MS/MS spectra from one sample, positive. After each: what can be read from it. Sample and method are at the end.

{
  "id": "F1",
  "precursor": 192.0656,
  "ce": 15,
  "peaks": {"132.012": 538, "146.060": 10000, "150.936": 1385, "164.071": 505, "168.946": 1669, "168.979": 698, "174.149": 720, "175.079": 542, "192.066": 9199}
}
Tentatively 5-hydroxyindole-3-acetic acid, O=C(O)Cc1c[nH]c2ccc(O)cc12 or a related isomer (C10H9NO3, [M+H]+).
Structure candidates for C10H9NO3 [M+H]+, most likely first: 5-hydroxyindole-3-acetic acid, O=C(O)Cc1c[nH]c2ccc(O)cc12 (29%); something else (71%)
Peak assignments: 146.060 = C9H8NO+ (loss of CH2O2); 164.071 = C9H10NO2+ (loss of CO); 192.066 = C10H10NO3+ precursor

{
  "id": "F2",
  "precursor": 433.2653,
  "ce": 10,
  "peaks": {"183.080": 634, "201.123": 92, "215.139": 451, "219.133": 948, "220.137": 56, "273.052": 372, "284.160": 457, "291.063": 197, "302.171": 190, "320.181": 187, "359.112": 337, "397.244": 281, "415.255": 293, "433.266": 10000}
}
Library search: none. No confident formula. Neutral losses: H2O to 415.255, 2 H2O to 397.244.

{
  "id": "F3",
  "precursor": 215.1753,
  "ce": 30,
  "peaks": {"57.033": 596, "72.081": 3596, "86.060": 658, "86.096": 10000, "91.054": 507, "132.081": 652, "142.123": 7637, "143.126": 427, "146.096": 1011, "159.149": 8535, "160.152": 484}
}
[M+H]+ of C11H22N2O2, probably N-[5-(propanoylamino)pentyl]propanamide, CCC(=O)NCCCCCNC(=O)CC. Class: Carboxylic acids and derivatives.
Structure candidates for C11H22N2O2 [M+H]+, most likely first: N-[5-(propanoylamino)pentyl]propanamide, CCC(=O)NCCCCCNC(=O)CC (73%); something else (27%)
Peak assignments: 57.033 = C3H5O+ (loss of C8H18N2O); 72.081 = C4H10N+ (loss of C7H13NO2); 86.060 = C4H8NO+ from *CNC(=O)CC; 86.096 = C5H12N+ (loss of C6H11NO2); 91.054 = C7H7+ (loss of C4H16N2O2); 142.123 = C8H16NO+ from *CCCCCNC(=O)CC; 159.149 = C8H19N2O+ from *NCCCCCNC(=O)CC

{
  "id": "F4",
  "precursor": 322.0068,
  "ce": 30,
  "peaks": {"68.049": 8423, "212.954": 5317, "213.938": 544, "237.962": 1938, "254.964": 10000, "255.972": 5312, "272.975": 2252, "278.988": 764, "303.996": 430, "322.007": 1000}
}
Reads as inorganic or metal-containing ion.

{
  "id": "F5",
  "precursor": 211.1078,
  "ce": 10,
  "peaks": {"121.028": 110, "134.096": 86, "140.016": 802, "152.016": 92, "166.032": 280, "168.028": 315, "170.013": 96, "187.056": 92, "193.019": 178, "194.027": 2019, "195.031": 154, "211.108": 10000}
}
The ion is C10H15N2O3+. A better scan would help confirm this.

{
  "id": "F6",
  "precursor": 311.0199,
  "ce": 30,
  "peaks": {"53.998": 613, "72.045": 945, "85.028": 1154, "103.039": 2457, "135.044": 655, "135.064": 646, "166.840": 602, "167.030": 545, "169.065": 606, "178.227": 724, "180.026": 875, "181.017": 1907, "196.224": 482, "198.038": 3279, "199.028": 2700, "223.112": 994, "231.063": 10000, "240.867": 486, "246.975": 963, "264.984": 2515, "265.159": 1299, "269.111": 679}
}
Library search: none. No confident formula. Neutral losses: SO3 to 231.063. Low-mass fragments fit 103.039 C4H7O3+, 85.028 C4H5O2+, 72.045 C3H6NO+.

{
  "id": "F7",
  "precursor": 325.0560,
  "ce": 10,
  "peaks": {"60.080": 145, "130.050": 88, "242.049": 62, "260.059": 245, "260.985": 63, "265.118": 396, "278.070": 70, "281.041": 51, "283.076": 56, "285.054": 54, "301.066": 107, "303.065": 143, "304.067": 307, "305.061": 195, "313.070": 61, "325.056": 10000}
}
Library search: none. No confident formula. Low-mass fragments fit 130.050 C5H8NO3+, 60.080 C3H10N+.

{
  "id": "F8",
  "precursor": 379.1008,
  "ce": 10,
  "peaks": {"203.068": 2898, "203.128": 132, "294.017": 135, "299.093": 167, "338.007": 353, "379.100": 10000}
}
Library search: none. Tentative formulas, best first: C11H24O12P+, score 0.10. Neutral losses: C6H8O6 to 203.068.

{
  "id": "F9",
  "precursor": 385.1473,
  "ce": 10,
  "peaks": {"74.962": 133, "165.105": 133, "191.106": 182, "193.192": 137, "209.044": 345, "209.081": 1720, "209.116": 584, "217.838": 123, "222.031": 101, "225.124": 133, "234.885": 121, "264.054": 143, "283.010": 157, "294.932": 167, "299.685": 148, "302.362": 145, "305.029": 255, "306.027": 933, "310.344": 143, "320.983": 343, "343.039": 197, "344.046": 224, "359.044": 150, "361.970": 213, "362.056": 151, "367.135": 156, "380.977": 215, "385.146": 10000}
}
C16H26NaO9+; most likely C16H26O9 as [M+Na]+. No structure assigned.
Peak assignments: 209.044 = C10H9O5+ (loss of C6H17NaO4); 209.081 = C11H13O4+ (loss of C5H13NaO5); 209.116 = C10H18NaO3+ (loss of C6H8O6); 385.146 = C16H26NaO9+ precursor

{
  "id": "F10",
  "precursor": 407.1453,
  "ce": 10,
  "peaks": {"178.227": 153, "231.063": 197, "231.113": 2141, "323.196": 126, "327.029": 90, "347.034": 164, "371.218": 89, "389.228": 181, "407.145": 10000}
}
Tentative composition C19H23N2O8+. Another ion of the same compound would help confirm this.
Peak assignments: 231.113 = C13H15N2O2+ (loss of C6H8O6); 407.145 = C19H23N2O8+ precursor

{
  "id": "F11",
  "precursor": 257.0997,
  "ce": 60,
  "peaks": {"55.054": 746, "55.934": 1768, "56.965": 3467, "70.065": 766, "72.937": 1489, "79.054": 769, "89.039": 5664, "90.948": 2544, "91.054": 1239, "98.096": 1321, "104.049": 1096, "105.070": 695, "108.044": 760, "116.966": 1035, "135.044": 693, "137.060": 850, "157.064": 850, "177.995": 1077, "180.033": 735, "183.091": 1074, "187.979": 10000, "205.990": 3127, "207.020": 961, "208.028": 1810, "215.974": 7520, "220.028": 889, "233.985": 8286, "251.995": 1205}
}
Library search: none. No confident formula. Low-mass fragments fit 108.044 C6H6NO+, 105.070 C8H9+, 104.049 C7H6N+, 98.096 C6H12N+, 91.054 C7H7+, 89.039 C7H5+, 79.054 C6H7+, 70.065 C4H8N+, 55.054 C4H7+.

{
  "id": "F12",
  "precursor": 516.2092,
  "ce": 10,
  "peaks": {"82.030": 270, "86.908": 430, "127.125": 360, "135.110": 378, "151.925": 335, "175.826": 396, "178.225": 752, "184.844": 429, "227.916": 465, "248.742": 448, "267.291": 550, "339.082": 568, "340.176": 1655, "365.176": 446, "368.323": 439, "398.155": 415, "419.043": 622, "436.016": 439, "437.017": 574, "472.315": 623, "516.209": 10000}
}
Tentative composition C23H34NO12+. A better scan would help confirm this.

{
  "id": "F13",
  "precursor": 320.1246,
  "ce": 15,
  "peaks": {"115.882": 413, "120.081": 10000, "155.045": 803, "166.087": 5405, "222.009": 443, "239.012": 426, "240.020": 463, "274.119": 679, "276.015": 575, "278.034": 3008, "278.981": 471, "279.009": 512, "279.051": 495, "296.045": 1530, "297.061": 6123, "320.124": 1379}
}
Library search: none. No confident formula. Low-mass fragments fit 166.087 C9H12NO2+, 155.045 C6H7N2O3+, 120.081 C8H10N+.

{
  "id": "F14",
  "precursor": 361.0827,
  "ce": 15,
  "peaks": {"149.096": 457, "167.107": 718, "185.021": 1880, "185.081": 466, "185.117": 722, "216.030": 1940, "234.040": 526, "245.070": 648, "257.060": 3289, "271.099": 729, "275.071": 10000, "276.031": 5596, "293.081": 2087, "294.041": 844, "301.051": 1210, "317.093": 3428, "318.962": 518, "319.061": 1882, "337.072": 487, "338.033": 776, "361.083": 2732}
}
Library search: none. No confident formula. Neutral losses: CO2 to 317.093.

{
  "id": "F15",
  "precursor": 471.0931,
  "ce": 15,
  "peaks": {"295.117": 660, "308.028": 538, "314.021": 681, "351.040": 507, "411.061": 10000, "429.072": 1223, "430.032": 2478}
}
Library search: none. No confident formula.

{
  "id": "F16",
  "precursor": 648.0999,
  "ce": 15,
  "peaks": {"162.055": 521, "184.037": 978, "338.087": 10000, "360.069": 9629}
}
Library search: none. Tentative formulas, best first: C31H22NO15+, score 0.51. The first would be C31H18O15 as [M+NH4]+.

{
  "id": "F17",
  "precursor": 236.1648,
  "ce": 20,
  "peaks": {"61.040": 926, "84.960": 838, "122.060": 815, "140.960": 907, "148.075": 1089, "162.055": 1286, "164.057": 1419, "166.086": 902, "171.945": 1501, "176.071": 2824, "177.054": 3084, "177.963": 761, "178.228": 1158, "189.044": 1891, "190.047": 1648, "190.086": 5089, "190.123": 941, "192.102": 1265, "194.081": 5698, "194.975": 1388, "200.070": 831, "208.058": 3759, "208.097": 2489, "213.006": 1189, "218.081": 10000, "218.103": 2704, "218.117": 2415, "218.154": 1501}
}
Tentative composition C14H22NO2+.

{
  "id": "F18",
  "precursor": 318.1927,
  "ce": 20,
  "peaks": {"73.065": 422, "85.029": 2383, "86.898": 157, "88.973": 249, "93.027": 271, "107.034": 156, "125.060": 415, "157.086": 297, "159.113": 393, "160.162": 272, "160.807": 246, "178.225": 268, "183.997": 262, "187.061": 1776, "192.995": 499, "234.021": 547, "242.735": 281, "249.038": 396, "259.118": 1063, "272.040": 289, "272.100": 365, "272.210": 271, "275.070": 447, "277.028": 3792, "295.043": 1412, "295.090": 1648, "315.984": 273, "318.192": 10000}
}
The ion is C15H28NO6+. A better scan would help confirm this.

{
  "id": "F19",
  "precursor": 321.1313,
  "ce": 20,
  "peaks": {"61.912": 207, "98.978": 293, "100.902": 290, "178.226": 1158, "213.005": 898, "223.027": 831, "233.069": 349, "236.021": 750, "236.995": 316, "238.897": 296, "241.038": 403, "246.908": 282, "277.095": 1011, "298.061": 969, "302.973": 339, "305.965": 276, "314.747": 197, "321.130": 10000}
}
Tentative composition C12H26KO7+. Another ion of the same compound would help confirm this.

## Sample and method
Organism listed for the study: Homo sapiens
Dataset: Recurrent unidentified spectra of human urine (consensus spectra)
